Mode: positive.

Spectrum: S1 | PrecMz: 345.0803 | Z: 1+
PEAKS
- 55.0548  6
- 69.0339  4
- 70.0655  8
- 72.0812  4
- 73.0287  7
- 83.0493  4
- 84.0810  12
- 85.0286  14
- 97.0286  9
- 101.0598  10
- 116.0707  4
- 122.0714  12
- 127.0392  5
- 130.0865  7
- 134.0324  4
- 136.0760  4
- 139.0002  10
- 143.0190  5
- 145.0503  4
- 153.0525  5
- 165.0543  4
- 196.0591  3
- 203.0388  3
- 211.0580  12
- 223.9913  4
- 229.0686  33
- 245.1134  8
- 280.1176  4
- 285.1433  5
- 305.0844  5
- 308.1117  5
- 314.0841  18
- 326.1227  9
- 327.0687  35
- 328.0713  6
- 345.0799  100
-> Neutral losses: H2O to 327.0687. Small ions: 116.0707 C5H10NO2+, 85.0286 C4H5O2+, 84.0810 C5H10N+, 73.0287 C3H5O2+, 72.0812 C4H10N+, 70.0655 C4H8N+, 69.0339 C4H5O+, 55.0548 C4H7+. Formula: undetermined. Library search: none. Observed at 0.3 min.

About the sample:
Species: Mus musculus
MS platform: Q Exactive
Sample: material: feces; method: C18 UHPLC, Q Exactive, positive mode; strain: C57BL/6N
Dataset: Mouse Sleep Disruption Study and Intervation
Keywords: Sleep Disruption
